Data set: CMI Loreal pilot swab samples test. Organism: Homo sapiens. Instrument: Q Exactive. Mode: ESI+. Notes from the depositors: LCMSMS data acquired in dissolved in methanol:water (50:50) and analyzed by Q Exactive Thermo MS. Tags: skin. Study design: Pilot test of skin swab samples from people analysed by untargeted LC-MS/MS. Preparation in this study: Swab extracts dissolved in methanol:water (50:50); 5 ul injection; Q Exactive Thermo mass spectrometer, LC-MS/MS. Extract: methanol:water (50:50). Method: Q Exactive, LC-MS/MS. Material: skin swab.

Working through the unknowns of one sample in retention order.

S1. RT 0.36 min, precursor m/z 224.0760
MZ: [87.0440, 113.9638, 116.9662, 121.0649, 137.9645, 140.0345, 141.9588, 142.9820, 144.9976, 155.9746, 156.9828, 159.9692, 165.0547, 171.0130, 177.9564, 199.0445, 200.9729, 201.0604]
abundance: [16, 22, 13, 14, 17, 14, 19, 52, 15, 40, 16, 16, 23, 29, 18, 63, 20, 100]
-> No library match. No formula scored well. Fragments with one fitting formula: 121.0649 C8H9O+, 87.0440 C4H7O2+.

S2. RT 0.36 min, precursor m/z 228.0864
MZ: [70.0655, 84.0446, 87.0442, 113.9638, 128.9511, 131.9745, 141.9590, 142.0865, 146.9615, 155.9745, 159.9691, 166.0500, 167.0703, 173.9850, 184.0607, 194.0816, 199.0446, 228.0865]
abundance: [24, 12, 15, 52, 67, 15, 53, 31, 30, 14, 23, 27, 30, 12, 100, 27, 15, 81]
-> Best ion formula, uncertain: C10H14NO5+.

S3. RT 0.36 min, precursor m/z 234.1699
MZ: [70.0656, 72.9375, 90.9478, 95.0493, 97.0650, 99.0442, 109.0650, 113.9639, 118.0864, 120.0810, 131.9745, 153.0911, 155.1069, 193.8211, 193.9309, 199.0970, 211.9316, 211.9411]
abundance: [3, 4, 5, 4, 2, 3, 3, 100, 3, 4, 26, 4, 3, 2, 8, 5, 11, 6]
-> Best ion formula, uncertain: C11H24NO4+. The call may need more than this one scan. Some main peaks are unassigned, so the spectrum may be mixed.

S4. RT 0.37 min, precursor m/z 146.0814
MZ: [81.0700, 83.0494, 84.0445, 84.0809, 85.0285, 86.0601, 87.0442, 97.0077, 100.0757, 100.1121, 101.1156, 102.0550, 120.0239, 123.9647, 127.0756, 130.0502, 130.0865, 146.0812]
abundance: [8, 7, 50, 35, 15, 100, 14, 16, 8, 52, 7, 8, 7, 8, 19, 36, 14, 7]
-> [M+H]+ of C6H11NO3, probably 4-acetamidobutanoate, CC(=O)NCCCC(=O)O. Class: Carboxylic acids and derivatives. (p = 0.79).
Possible structures for C6H11NO3 [M+H]+ (probability): 4-acetamidobutanoate, CC(=O)NCCCC(=O)O 79% | something else 21%
Annotated peaks: 146.0812 C6H12NO3+ precursor | 130.0502 C5H8NO3+ (loss of CH4) | 102.0550 C4H8NO2+ (loss of C2H4O) | 100.0757 C5H10NO+ (loss of CH2O2) | 87.0442 C4H7O2+ (piece *CCCC(=O)O) | 86.0601 C4H8NO+ (piece *CCNC(C)=O) | 85.0285 C4H5O2+ (loss of C2H7NO) | 84.0809 C5H10N+ (loss of CH2O3) | 84.0445 C4H6NO+ (loss of C2H6O2) | 83.0494 C5H7O+ (loss of CH5NO2)

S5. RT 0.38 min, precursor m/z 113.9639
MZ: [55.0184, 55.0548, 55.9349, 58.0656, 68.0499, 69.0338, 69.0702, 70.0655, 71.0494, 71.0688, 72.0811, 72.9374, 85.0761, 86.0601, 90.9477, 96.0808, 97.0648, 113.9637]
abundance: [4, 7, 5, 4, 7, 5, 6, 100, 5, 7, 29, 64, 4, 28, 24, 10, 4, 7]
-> Probably not a sample metabolite as such: iron adduct ion, FeC2H4NO+. This scan alone may not settle the call. (p = 0.95)

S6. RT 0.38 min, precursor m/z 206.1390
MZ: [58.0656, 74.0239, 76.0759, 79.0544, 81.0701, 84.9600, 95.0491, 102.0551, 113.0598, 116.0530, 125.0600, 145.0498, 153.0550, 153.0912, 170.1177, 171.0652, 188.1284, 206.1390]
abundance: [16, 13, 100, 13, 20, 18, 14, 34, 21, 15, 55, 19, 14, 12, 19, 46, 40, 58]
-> Likely Dexpanthenol, CC(C)(CO)C(O)C(=O)NCCCO or a close isomer (C9H19NO4, [M+H]+). (p = 0.72).
Possible structures for C9H19NO4 [M+H]+ (probability): Dexpanthenol, CC(C)(CO)C(O)C(=O)NCCCO 34% | CC(C)(CO)C(O)C(=O)OCCCN (in silico) 3% | something else 63%
Annotated peaks: 206.1390 C9H20NO4+ precursor | 188.1284 C9H18NO3+ (loss of H2O) | 170.1177 C9H16NO2+ (loss of 2 H2O) | 153.0912 C9H13O2+ (loss of 2 H2O + NH3) | 125.0600 C7H9O2+ (loss of C2H11NO2) | 113.0598 C6H9O2+ (loss of C3H11NO2) | 102.0551 C4H8NO2+ | 95.0491 C6H7O+ | 81.0701 C6H9+ | 79.0544 C6H7+ | 76.0759 C3H10NO+ | 74.0239 C2H4NO2+ | 58.0656 C3H8N+

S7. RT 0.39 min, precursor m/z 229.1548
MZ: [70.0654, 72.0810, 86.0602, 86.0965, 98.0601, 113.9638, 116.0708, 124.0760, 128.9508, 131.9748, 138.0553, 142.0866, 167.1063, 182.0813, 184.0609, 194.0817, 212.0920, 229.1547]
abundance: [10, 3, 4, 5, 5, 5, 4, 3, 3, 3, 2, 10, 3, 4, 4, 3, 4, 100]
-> Best ion formula, uncertain: C11H21N2O3+. (p = 0.60).
Annotated peaks: 229.1547 C11H21N2O3+ precursor | 167.1063 C10H15O2+ (loss of CH6N2O) | 142.0866 C7H12NO2+ (loss of C4H9NO) | 124.0760 C7H10NO+ | 116.0708 C5H10NO2+ | 98.0601 C5H8NO+ | 86.0965 C5H12N+ | 86.0602 C4H8NO+ | 72.0810 C4H10N+ | 70.0654 C4H8N+

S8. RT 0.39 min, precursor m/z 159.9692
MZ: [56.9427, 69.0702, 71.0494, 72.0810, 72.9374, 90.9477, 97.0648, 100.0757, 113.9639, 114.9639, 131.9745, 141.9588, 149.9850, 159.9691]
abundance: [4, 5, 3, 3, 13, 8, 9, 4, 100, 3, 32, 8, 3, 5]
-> Likely inorganic or metal-containing ion. (p = 0.80)

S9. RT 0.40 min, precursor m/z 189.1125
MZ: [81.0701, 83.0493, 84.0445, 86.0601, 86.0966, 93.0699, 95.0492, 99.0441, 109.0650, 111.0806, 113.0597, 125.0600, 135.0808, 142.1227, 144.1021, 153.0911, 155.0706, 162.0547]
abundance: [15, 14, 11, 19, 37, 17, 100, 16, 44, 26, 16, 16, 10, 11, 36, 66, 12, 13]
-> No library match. No formula scored well. Losses from the precursor: 2 H2O to 153.0911, 3 H2O to 135.0808. Fragments with one fitting formula: 144.1021 C7H14NO2+, 113.0597 C6H9O2+, 111.0806 C7H11O+, 99.0441 C5H7O2+, 86.0966 C5H12N+, 83.0493 C5H7O+, 81.0701 C6H9+. Possible markers: 86.0966 (leucine or isoleucine immonium).

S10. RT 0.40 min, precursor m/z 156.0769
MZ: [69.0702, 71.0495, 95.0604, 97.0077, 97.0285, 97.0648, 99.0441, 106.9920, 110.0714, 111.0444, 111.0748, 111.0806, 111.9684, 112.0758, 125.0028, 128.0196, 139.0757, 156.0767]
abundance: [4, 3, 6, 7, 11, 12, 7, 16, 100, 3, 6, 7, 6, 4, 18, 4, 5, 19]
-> [M+H]+ of C6H9N3O2, probably histidine, NC(Cc1c[nH]cn1)C(=O)O. Class: Carboxylic acids and derivatives. (p = 0.75).
Possible structures for C6H9N3O2 [M+H]+ (probability): histidine, NC(Cc1c[nH]cn1)C(=O)O 75% | 2-(2-amino-1H-imidazol-5-yl)propanoic acid, CC(C(=O)O)c1cnc(N)[nH]1 4% | something else 21%
Annotated peaks: 156.0767 C6H10N3O2+ precursor | 110.0714 C5H8N3+ histidine immonium | 99.0441 C5H7O2+ (loss of CH3N3) | 97.0285 C5H5O2+ (loss of CH5N3) | 95.0604 C5H7N2+ (loss of CH3NO2)

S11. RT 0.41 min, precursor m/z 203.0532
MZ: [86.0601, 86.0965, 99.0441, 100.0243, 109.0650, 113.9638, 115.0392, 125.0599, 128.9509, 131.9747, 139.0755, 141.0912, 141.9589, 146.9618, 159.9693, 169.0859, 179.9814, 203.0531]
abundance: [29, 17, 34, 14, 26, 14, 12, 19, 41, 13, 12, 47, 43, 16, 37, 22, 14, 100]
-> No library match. No formula scored well. Fragments with one fitting formula: 99.0441 C5H7O2+.

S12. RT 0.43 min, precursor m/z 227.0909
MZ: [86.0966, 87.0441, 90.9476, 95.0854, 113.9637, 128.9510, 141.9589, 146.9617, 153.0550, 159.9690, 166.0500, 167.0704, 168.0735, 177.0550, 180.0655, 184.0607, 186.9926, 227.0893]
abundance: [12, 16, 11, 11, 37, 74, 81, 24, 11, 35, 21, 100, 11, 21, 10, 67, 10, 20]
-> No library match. No formula scored well. Losses from the precursor: C2H4O2 to 167.0704. Fragments with one fitting formula: 153.0550 C8H9O3+, 95.0854 C7H11+, 87.0441 C4H7O2+.

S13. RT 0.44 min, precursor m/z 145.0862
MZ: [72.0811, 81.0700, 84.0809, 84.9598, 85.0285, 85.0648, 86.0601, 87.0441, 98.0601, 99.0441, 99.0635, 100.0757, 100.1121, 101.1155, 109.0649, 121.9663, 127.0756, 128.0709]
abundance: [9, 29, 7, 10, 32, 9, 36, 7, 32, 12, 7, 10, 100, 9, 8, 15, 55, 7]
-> Best ion formula, uncertain: C7H13O3+. This scan alone may not settle the call. Some main peaks are unassigned, so the spectrum may be mixed.

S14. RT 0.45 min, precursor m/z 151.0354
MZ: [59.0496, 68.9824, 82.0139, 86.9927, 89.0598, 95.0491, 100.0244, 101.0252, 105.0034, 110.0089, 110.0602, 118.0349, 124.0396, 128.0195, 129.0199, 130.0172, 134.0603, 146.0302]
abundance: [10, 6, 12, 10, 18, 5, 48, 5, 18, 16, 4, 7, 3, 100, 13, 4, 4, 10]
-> Probably not a sample metabolite as such: magnesium adduct ion, MgC5H7N2O2+. (p = 0.79)

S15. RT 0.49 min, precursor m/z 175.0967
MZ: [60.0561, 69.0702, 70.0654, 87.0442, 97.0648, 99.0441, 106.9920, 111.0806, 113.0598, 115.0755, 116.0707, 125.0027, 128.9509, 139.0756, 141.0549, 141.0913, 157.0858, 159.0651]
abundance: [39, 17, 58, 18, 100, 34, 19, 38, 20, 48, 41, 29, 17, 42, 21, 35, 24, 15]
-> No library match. No formula scored well. Losses from the precursor: H2O to 157.0858, 2 H2O to 139.0756, C2H4O2 to 115.0755, CH2O2 + H2O to 111.0806. Fragments with one fitting formula: 157.0858 C8H13O3+, 141.0913 C8H13O2+, 116.0707 C5H10NO2+, 115.0755 C6H11O2+, 113.0598 C6H9O2+, 111.0806 C7H11O+, 99.0441 C5H7O2+, 97.0648 C6H9O+, 87.0442 C4H7O2+, 70.0654 C4H8N+, 69.0702 C5H9+. Possible markers: 70.0654 (proline immonium).
